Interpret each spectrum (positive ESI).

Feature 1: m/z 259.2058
strong (>30%): 189.128 [C13H17O+ (C5H10 lost)]
medium (5-30%): 259.205 [C18H27O+ precursor] 243.157 241.194 [C18H25+ (H2O lost)] 224.171 219.057 217.160 [C15H21O+ (C3H6 lost)] 214.942 202.836 190.133 181.095 171.118 [C13H15+ (C5H12O lost)] 161.131 [C12H17+ (C6H10O lost)] 148.122 147.115 135.028 133.108
weak (<5%): 212.179
Call: C18H27O+; most likely C18H26O as [M+H]+. No structure assigned. This scan alone may not settle the call. Confidence 0.76. Elutes at 1.3 min.
Ranked candidates for C18H26O [M+H]+: Tonalide, CC(=O)c1cc2c(cc1C)C(C)(C)C(C)CC2(C)C: 0.39; traseolide, CC(=O)c1cc2c(cc1C)C(C)(C)C(C)C2C(C)C: 0.04; other: 0.57

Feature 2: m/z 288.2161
strong (>30%): 271.190 [C15H27O4+ (NH3 lost)]
medium (5-30%): 279.150 273.206 272.188 270.221 266.937 264.145 255.153 255.135 249.147 246.077 239.162 [C14H23O3+ (CH7NO lost)] 229.218 227.176 191.140 171.137 [C10H19O2+] 153.131 143.068
Call: Ion formula probably C15H30NO4+. Confidence 0.66. Elutes at 0.9 min.
Ranked candidates for C15H26O4 [M+NH4]+: Ethylene brassylate, O=C1CCCCCCCCCCCC(=O)OCCO1: 0.23; other: 0.77

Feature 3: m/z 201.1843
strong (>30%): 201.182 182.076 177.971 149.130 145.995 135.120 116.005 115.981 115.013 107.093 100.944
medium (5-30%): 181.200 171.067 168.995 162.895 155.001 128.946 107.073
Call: No formula scored well. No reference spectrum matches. Elutes at 1.4 min.

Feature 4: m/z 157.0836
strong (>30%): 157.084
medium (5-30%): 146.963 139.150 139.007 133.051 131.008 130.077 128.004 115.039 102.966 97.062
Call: Ion formula probably C6H14NaO3+. This ion alone may not settle the call. Elutes at 1.4 min.

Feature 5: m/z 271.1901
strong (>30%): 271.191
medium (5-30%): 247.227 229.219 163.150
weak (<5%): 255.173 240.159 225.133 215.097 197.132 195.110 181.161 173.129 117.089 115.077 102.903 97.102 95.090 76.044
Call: Ion formula probably C15H27O4+. Elutes at 0.9 min.

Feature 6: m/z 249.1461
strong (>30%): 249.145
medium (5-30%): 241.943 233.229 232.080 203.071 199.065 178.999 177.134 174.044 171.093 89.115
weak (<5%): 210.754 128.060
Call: Ion formula C13H22NaO3+; adduct and structure open. This ion alone may not settle the call. Elutes at 0.8 min.

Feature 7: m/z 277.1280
strong (>30%): 203.091 [C9H15O5+ (C3H6O2 lost)] 189.126 157.049 [C7H9O4+]
medium (5-30%): 275.129 264.128 259.211 255.130 251.104 237.064 231.085 [C10H15O6+ (C2H6O lost)] 210.971 204.099 177.126 158.066 133.047 129.018 [C5H5O4+] 116.041 115.038 [C5H7O3+]
Call: [M+H]+ of C12H20O7; best candidate, uncertain: Triethyl citrate, CCOC(=O)CC(O)(CC(=O)OCC)C(=O)OCC. Confidence 0.62. Elutes at 0.9 min.
Ranked candidates for C12H20O7 [M+H]+: Triethyl citrate, CCOC(=O)CC(O)(CC(=O)OCC)C(=O)OCC: 0.62; triethyl 1-hydroxypropane-1,2,3-tricarboxylate, CCOC(=O)CC(C(=O)OCC)C(O)C(=O)OCC: 0.05; other: 0.33

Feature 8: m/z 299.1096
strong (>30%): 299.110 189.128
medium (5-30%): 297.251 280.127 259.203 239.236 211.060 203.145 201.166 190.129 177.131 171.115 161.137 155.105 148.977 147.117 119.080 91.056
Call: Ion formula C12H20NaO7+; adduct and structure open. This ion alone may not settle the call. Much of the strong signal is not assigned to this ion. Elutes at 0.9 min.

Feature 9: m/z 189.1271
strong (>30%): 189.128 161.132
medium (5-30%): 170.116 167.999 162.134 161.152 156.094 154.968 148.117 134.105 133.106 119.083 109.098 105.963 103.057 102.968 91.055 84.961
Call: Ion formula probably C13H17O+. Elutes at 0.9 min.

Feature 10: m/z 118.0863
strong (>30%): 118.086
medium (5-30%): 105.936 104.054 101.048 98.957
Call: Ion formula probably C5H12NO2+. Elutes at 1.1 min.

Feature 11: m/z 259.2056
strong (>30%): 189.128 [C13H17O+ (C5H10 lost)]
medium (5-30%): 259.205 [C18H27O+ precursor] 241.195 [C18H25+ (H2O lost)] 225.151 203.176 203.143 [C14H19O+ (C4H8 lost)] 190.131 172.117 171.119 167.037 163.940 161.130 159.122 156.089 147.111 95.084
weak (<5%): 200.101 145.103
Call: C18H27O+; most likely C18H26O as [M+H]+. No structure assigned. Confidence 0.85. Elutes at 0.8 min.
Ranked candidates for C18H26O [M+H]+: Versalide, CCc1cc2c(cc1C(C)=O)C(C)(C)CCC2(C)C: 0.15; CC1(C)CCC2C(=CC3=C(C(=O)CCC3)C2(C)C)C1: 0.05; traseolide, CC(=O)c1cc2c(cc1C)C(C)(C)C(C)C2C(C)C: 0.04; other: 0.76

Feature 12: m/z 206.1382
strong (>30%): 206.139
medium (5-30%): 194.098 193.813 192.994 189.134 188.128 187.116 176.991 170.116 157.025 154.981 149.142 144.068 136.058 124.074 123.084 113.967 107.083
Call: Ion formula probably C9H20NO4+. Elutes at 0.9 min.

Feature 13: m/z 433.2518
strong (>30%): 228.121
medium (5-30%): 359.221 323.105 319.670 301.119 299.107 260.054 253.134 249.144 [C10H21N2O5+] 230.127 229.127 224.105 209.026 [C4H10NaO8+] 194.076 184.812 177.126 173.049 93.080
Call: [2M+Na]+ of C9H19NO4; best candidate, uncertain: Dexpanthenol, CC(C)(CO)C(O)C(=O)NCCCO. This ion alone may not settle the call. Confidence 0.68. Elutes at 1.2 min.

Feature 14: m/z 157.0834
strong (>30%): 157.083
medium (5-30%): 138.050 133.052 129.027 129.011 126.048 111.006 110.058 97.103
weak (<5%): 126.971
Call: Ion formula probably C6H14NaO3+. This ion alone may not settle the call. Elutes at 0.9 min.

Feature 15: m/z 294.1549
strong (>30%): 203.091 [C9H15O5+ (C3H9NO2 lost)] 157.049 [C7H9O4+]
medium (5-30%): 283.149 281.126 278.136 277.130 271.942 255.140 254.128 231.086 [C10H15O6+ (C2H9NO lost)] 204.099 168.095 162.064 159.114 157.084 [C8H13O3+] 134.054 133.046 115.040 [C5H7O3+]
Call: Ion formula probably C12H24NO7+. This spectrum alone may not be enough to confirm it. Confidence 0.55. Elutes at 1.0 min.
Ranked candidates for C12H20O7 [M+NH4]+: Triethyl citrate, CCOC(=O)CC(O)(CC(=O)OCC)C(=O)OCC: 0.32; other: 0.68

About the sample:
Organism listed for the study: Homo sapiens
MS platform: maXis
Preparation in this study: Products extracted in 50:50 ethanol/water, dried, resuspended with internal standards (fluconazole, amitriptyline); UPLC C18 column, maXis Q-TOF, positive ESI, data-dependent MS/MS, m/z 80-2000.
Material: personal beauty product
Method: UPLC-Q-TOF maXis positive mode
Project: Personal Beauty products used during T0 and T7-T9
